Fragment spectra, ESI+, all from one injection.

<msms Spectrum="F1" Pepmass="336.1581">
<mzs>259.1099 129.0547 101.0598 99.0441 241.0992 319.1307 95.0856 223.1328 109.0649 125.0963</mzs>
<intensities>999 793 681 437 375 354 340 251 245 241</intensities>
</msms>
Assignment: Ion C15H27ClNO5+, likely [M+NH4]+ of C15H23ClO5; structure open. RT = 499 s.
Assigned peaks: 95.0856 C7H11+ | 99.0441 C5H7O2+ | 101.0598 C5H9O2+ | 109.0649 C7H9O+ | 129.0547 C6H9O3+ | 223.1328 C13H19O3+ | 241.0992 C13H18ClO2+ (C2H9NO3 lost) | 259.1099 C13H20ClO3+ (C2H7NO2 lost) | 319.1307 C15H24ClO5+ (NH3 lost)

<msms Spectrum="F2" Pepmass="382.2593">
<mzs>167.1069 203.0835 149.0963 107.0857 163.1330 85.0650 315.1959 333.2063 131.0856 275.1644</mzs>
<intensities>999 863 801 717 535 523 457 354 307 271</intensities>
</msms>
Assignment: Ion formula probably C21H36NO5+. RT = 603 s.
Possible structures for C21H32O5 [M+NH4]+ (probability): 15% C=C(C(=O)OC)C1CCC(C)(O)C(=O)CCC(C)=CCCC2(C)OC2C1 | 7% C=C(C(=O)OC)C1CC2OC1C(=O)C(C)CCCC(C)=CCCC2(C)O | 78% none of these
Assigned peaks: 85.0650 C5H9O+ | 107.0857 C8H11+ | 131.0856 C10H11+ | 163.1330 C8H19O3+ | 167.1069 C10H15O2+ | 315.1959 C20H27O3+ (CH9NO2 lost) | 333.2063 C20H29O4+ (CH7NO lost)

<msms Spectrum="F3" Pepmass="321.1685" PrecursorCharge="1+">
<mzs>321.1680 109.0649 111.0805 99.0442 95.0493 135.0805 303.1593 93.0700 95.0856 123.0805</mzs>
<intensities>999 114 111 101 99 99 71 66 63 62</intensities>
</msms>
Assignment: Ion formula probably C16H26NaO5+. Another ion of the same compound would help confirm this. RT = 505 s.
Assigned peaks: 93.0700 C7H9+ | 95.0493 C6H7O+ | 95.0856 C7H11+ | 99.0442 C5H7O2+ | 109.0649 C7H9O+ | 111.0805 C7H11O+ | 321.1680 C16H26NaO5+ precursor

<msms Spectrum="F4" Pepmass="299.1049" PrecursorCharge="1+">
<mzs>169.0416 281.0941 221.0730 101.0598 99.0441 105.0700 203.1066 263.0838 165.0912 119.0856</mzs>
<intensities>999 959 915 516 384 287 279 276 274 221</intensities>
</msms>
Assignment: Ion formula probably C15H20ClO4+. RT = 589 s.
Assigned peaks: 99.0441 C5H7O2+ | 101.0598 C5H9O2+ | 105.0700 C8H9+ | 119.0856 C9H11+ | 169.0416 C9H10ClO+ | 203.1066 C13H15O2+ (C2H5ClO2 lost) | 221.0730 C13H14ClO+ (C2H6O3 lost) | 263.0838 C15H16ClO2+ (2 H2O lost) | 281.0941 C15H18ClO3+ (H2O lost)

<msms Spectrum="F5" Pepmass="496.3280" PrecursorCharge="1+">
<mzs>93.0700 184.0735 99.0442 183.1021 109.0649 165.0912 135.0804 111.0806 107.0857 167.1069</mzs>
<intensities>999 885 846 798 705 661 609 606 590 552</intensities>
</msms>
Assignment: Small ions: 167.1069 C10H15O2+, 111.0806 C7H11O+, 109.0649 C7H9O+, 107.0857 C8H11+, 99.0442 C5H7O2+, 93.0700 C7H9+. Formula: undetermined. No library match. RT = 607 s

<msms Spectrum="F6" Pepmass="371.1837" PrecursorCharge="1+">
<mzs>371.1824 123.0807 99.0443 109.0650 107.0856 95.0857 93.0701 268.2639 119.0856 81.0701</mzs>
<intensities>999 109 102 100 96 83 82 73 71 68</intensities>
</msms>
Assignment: Ion formula probably C20H28NaO5+. RT = 610 s.
Assigned peaks: 81.0701 C6H9+ | 93.0701 C7H9+ | 95.0857 C7H11+ | 99.0443 C5H7O2+ | 107.0856 C8H11+ | 109.0650 C7H9O+ | 119.0856 C9H11+ | 371.1824 C20H28NaO5+ precursor

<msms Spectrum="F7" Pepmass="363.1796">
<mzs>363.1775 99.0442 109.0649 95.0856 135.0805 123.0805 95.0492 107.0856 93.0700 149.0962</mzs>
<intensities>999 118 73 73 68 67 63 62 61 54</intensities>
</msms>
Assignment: Small ions: 109.0649 C7H9O+, 107.0856 C8H11+, 99.0442 C5H7O2+, 95.0856 C7H11+, 95.0492 C6H7O+, 93.0700 C7H9+. Ranked ion formulas (unconfirmed): C19H24N4NaO2+, score 0.14. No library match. RT = 438 s

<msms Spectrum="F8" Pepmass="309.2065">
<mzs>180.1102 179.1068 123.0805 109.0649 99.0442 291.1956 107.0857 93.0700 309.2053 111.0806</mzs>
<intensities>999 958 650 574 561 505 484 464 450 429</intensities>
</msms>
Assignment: Composition C18H29O4+; not identified further. RT = 493 s.
Assigned peaks: 93.0700 C7H9+ | 99.0442 C5H7O2+ | 107.0857 C8H11+ | 109.0649 C7H9O+ | 111.0806 C7H11O+ | 179.1068 C11H15O2+ | 291.1956 C18H27O3+ (H2O lost) | 309.2053 C18H29O4+ precursor

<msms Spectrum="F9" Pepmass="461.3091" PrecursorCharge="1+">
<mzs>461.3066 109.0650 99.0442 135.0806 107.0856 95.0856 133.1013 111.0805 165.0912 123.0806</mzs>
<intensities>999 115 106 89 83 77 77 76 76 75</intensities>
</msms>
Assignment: Ion C22H46NaO8+, likely [M+Na]+ of C22H46O8; structure open. Another ion of the same compound would help confirm this. RT = 577 s.
Assigned peaks: 95.0856 C7H11+ | 99.0442 C5H7O2+ | 107.0856 C8H11+ | 109.0650 C7H9O+ | 111.0805 C7H11O+ | 461.3066 C22H46NaO8+ precursor

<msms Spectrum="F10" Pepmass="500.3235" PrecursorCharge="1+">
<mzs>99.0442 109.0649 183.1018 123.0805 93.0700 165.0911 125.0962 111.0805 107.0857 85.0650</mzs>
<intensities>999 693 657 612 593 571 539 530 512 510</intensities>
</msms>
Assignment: Ion C26H46NO8+, likely [M+NH4]+ of C26H42O8; structure open. RT = 584 s.
Assigned peaks: 85.0650 C5H9O+ | 93.0700 C7H9+ | 99.0442 C5H7O2+ | 107.0857 C8H11+ | 109.0649 C7H9O+ | 111.0805 C7H11O+ | 183.1018 C10H15O3+

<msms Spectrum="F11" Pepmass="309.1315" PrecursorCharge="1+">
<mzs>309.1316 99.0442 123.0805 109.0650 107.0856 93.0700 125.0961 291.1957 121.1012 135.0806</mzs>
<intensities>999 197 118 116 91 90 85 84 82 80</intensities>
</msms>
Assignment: Ion formula probably C14H22NaO6+. A better scan would help confirm this. RT = 520 s.
Assigned peaks: 93.0700 C7H9+ | 99.0442 C5H7O2+ | 107.0856 C8H11+ | 109.0650 C7H9O+ | 309.1316 C14H22NaO6+ precursor

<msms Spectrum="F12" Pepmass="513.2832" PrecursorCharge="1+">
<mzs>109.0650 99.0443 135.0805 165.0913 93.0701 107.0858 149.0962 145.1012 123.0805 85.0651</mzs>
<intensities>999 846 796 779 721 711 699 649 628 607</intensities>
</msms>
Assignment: Small ions: 109.0650 C7H9O+, 107.0858 C8H11+, 99.0443 C5H7O2+, 93.0701 C7H9+, 85.0651 C5H9O+. Ranked ion formulas (unconfirmed): C23H46O10P+, score 0.39; C28H42NaO7+, score 0.15; C34H41O2S+, score 0.08. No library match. RT = 622 s

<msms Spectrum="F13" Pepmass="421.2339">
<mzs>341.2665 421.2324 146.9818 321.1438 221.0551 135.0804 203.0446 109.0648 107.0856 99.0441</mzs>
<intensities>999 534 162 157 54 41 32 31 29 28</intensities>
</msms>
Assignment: Likely Tri(butoxyethyl)phosphate, CCCCOCCOP(=O)(OCCOCCCC)OCCOCCCC (C18H39O7P, [M+Na]+). Class: Organic phosphoric acids and derivatives. RT = 627 s.
Possible structures for C18H39O7P [M+Na]+ (probability): 84% Tri(butoxyethyl)phosphate, CCCCOCCOP(=O)(OCCOCCCC)OCCOCCCC | 16% none of these
Assigned peaks: 146.9818 C2H5NaO4P+ | 221.0551 C6H15NaO5P+ | 321.1438 C12H27NaO6P+ | 341.2665 C18H38NaO4+ (HPO3 lost) | 421.2324 C18H39NaO7P+ precursor

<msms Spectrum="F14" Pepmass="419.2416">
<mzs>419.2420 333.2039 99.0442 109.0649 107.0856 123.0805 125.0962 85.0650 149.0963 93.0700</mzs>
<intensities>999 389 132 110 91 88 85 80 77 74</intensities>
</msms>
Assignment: Small ions: 109.0649 C7H9O+, 107.0856 C8H11+, 99.0442 C5H7O2+, 93.0700 C7H9+, 85.0650 C5H9O+. Ranked ion formulas (unconfirmed): C22H36NaO6+, score 0.18. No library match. RT = 449 s

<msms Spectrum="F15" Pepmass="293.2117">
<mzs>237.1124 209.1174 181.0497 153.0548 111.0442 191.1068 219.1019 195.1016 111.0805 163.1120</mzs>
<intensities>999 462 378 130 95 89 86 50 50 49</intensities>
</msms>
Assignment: Composition C18H29O3+; not identified further. Much of the strong signal is not assigned to this ion. RT = 605 s

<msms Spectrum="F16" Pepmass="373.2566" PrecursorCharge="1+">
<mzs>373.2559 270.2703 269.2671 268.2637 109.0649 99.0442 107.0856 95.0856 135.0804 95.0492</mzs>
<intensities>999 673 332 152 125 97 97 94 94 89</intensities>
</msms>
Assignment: Ion C18H38NaO6+, likely [M+Na]+ of C18H38O6; structure open. Class: Organooxygen compounds. Another ion of the same compound would help confirm this. RT = 576 s.
Assigned peaks: 95.0492 C6H7O+ | 95.0856 C7H11+ | 99.0442 C5H7O2+ | 107.0856 C8H11+ | 109.0649 C7H9O+ | 373.2559 C18H38NaO6+ precursor

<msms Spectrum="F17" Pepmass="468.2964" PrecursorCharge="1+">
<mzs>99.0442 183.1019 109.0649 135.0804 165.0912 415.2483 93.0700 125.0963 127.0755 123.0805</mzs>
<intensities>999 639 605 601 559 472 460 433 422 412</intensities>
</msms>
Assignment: Ion C25H42NO7+, likely [M+NH4]+ of C25H38O7; structure open. RT = 556 s.
Assigned peaks: 93.0700 C7H9+ | 99.0442 C5H7O2+ | 109.0649 C7H9O+ | 183.1019 C10H15O3+ | 415.2483 C25H35O5+ (2 H2O + NH3 lost)

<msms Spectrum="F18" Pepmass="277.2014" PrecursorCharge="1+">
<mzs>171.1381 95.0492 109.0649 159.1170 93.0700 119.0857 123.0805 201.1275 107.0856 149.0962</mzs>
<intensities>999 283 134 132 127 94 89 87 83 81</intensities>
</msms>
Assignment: Ion formula probably C14H29O5+. RT = 522 s.
Possible structures for C14H28O5 [M+H]+ (probability): 13% 2-[2-(2-hydroxyethoxy)ethoxy]ethyl octanoate, CCCCCCCC(=O)OCCOCCOCCO | 7% 2-[2-(2-hydroxyethoxy)ethoxy]ethyl 2-ethylhexanoate, CCCCC(CC)C(=O)OCCOCCOCCO | 80% none of these
Assigned peaks: 93.0700 C7H9+ | 95.0492 C6H7O+ | 107.0856 C8H11+ | 109.0649 C7H9O+ | 119.0857 C9H11+ | 159.1170 C12H15+ | 171.1381 C10H19O2+

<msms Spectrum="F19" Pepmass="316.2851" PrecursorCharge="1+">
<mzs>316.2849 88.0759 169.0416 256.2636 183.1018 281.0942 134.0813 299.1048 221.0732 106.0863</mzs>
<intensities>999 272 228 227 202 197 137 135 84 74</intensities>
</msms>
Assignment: Ion formula probably C18H38NO3+. RT = 589 s.
Assigned peaks: 88.0759 C4H10NO+ | 106.0863 C4H12NO2+ | 134.0813 C5H12NO3+ | 256.2636 C16H34NO+ (C2H4O2 lost) | 316.2849 C18H38NO3+ precursor

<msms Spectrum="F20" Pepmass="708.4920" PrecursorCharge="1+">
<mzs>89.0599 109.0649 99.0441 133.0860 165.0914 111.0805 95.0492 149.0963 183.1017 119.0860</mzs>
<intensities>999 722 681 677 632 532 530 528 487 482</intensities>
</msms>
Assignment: Ion formula probably C36H70NO12+. A better scan would help confirm this. RT = 622 s.
Possible structures for C36H66O12 [M+NH4]+ (probability): 21% CCCCCCCCc1ccc(OCCOCCOCCOCCOCCOCCOCCOCCOCCOCCOCCO)cc1 | 8% Octoxynol-11, CC(C)(C)CC(C)(C)c1ccc(OCCOCCOCCOCCOCCOCCOCCOCCOCCOCCOCCO)cc1 | 71% none of these
Assigned peaks: 89.0599 C4H9O2+ | 95.0492 C6H7O+ | 99.0441 C5H7O2+ | 109.0649 C7H9O+ | 111.0805 C7H11O+ | 119.0860 C9H11+ | 183.1017 C10H15O3+

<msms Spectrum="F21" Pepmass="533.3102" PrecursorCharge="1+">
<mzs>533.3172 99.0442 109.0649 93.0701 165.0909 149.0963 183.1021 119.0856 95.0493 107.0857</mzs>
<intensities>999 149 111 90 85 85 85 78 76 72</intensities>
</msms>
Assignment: Small ions: 119.0856 C9H11+, 109.0649 C7H9O+, 107.0857 C8H11+, 99.0442 C5H7O2+, 95.0493 C6H7O+, 93.0701 C7H9+. Ranked ion formulas (unconfirmed): C30H45O8+, score 0.27. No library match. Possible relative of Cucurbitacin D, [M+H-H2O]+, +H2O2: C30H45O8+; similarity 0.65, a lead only. RT = 515 s

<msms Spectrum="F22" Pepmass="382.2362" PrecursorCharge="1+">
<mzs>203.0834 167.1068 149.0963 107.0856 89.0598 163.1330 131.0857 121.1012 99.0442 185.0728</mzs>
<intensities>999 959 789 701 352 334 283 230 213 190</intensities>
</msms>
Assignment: Small ions: 167.1068 C10H15O2+, 163.1330 C8H19O3+, 131.0857 C10H11+, 107.0856 C8H11+, 99.0442 C5H7O2+, 89.0598 C4H9O2+. Ranked ion formulas (unconfirmed): C17H37NO6P+, score 0.08. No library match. RT = 599 s

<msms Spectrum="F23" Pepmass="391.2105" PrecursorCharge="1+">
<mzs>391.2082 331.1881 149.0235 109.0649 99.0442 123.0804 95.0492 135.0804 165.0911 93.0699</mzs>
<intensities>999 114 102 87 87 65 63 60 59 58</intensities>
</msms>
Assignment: Ion formula probably C20H32NaO6+. RT = 505 s.
Assigned peaks: 93.0699 C7H9+ | 95.0492 C6H7O+ | 99.0442 C5H7O2+ | 109.0649 C7H9O+ | 149.0235 C8H5O3+ | 331.1881 C18H28NaO4+ (C2H4O2 lost) | 391.2082 C20H32NaO6+ precursor

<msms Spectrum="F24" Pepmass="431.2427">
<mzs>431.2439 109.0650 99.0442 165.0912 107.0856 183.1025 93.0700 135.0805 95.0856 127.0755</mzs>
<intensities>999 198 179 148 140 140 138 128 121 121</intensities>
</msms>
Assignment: Ion formula probably C25H35O6+. RT = 567 s.
Assigned peaks: 93.0700 C7H9+ | 95.0856 C7H11+ | 99.0442 C5H7O2+ | 107.0856 C8H11+ | 109.0650 C7H9O+ | 183.1025 C10H15O3+ | 431.2439 C25H35O6+ precursor

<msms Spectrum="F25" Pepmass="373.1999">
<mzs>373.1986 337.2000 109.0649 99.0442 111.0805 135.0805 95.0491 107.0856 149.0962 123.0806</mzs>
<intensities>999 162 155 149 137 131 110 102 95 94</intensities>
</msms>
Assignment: Composition C20H30NaO5+; not identified further. Another ion of the same compound would help confirm this. RT = 582 s.
Assigned peaks: 95.0491 C6H7O+ | 99.0442 C5H7O2+ | 107.0856 C8H11+ | 109.0649 C7H9O+ | 111.0805 C7H11O+ | 373.1986 C20H30NaO5+ precursor

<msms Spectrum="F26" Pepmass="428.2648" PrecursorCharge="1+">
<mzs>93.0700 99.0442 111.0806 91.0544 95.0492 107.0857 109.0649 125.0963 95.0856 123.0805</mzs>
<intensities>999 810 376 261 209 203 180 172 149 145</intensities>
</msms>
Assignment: Ion C22H38NO7+, likely [M+NH4]+ of C22H34O7; structure open. RT = 599 s.
Assigned peaks: 91.0544 C7H7+ | 93.0700 C7H9+ | 95.0492 C6H7O+ | 95.0856 C7H11+ | 99.0442 C5H7O2+ | 107.0857 C8H11+ | 109.0649 C7H9O+ | 111.0806 C7H11O+

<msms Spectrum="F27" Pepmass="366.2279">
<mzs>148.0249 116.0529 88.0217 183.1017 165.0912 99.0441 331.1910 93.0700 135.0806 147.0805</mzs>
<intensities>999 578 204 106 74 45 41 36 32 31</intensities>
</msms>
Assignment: Ion formula probably C20H32NO5+. Another ion of the same compound would help confirm this. RT = 575 s.
Assigned peaks: 99.0441 C5H7O2+ | 148.0249 C4H6NO5+ | 183.1017 C10H15O3+ | 331.1910 C20H27O4+ (H2O + NH3 lost)

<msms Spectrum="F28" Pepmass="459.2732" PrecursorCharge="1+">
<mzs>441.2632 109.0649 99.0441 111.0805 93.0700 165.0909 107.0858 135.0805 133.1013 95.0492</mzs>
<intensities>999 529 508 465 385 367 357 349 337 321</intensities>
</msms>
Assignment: Mass differences fit H2O to 441.2632. Small ions: 111.0805 C7H11O+, 109.0649 C7H9O+, 107.0858 C8H11+, 99.0441 C5H7O2+, 95.0492 C6H7O+, 93.0700 C7H9+. Formula: undetermined. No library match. RT = 551 s

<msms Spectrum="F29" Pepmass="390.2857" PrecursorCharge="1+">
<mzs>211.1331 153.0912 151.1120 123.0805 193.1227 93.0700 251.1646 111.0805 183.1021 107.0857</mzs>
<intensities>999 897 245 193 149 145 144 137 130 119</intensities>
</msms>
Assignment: Ion C20H40NO6+, likely [M+NH4]+ of C20H36O6; structure open. RT = 591 s.
Assigned peaks: 93.0700 C7H9+ | 107.0857 C8H11+ | 111.0805 C7H11O+ | 151.1120 C10H15O+ | 153.0912 C9H13O2+ | 183.1021 C10H15O3+ | 193.1227 C12H17O2+ | 211.1331 C12H19O3+

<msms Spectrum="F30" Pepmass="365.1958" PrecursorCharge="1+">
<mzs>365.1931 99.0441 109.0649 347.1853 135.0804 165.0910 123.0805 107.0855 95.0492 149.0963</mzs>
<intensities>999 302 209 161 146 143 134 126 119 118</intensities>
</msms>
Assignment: Mass differences fit H2O to 347.1853. Ranked ion formulas (unconfirmed): C20H29O6+, score 0.89. If right, neutral C20H28O6, [M+H]+. If C20H29O6+: fragment formulas: 347.1853 C20H27O5+, 109.0649 C7H9O+, 107.0855 C8H11+, 99.0441 C5H7O2+, 95.0492 C6H7O+. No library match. RT = 471 s

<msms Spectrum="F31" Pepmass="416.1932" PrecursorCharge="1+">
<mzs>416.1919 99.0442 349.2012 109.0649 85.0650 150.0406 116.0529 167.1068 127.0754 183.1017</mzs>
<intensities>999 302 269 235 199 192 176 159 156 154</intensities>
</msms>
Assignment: Small ions: 167.1068 C10H15O2+, 109.0649 C7H9O+, 99.0442 C5H7O2+, 85.0650 C5H9O+. Formula: undetermined. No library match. RT = 470 s

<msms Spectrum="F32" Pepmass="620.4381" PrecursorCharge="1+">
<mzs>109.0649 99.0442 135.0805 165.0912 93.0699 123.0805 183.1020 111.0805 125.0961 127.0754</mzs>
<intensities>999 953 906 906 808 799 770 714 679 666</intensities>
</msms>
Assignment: Ion C32H62NO10+, likely [M+NH4]+ of C32H58O10; structure open. A better scan would help confirm this. RT = 624 s.
Possible structures for C32H58O10 [M+NH4]+ (probability): 43% Igepal CA, CC(C)(C)CC(C)(C)c1ccc(OCCOCCOCCOCCOCCOCCOCCOCCOCCO)cc1 | 9% CCCCCCCCc1ccc(OCCOCCOCCOCCOCCOCCOCCOCCOCCO)cc1 | 48% none of these
Assigned peaks: 93.0699 C7H9+ | 99.0442 C5H7O2+ | 109.0649 C7H9O+ | 111.0805 C7H11O+ | 183.1020 C10H15O3+

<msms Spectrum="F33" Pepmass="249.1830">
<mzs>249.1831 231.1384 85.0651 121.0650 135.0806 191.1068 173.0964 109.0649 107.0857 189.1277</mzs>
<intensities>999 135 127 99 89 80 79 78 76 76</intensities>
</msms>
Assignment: Ion formula probably C14H26NaO2+. A better scan would help confirm this. RT = 585 s

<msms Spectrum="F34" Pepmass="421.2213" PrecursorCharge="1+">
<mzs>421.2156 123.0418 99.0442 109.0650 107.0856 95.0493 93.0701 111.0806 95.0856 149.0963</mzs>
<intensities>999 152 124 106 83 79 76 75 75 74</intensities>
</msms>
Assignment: Small ions: 111.0806 C7H11O+, 109.0650 C7H9O+, 107.0856 C8H11+, 99.0442 C5H7O2+, 95.0856 C7H11+, 95.0493 C6H7O+, 93.0701 C7H9+. Ranked ion formulas (unconfirmed): C21H34NaO7+, score 0.10. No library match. RT = 497 s

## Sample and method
Acquired on: Q Exactive
Run type: blank
Study: DOM - Patagonia Fjord
Tags: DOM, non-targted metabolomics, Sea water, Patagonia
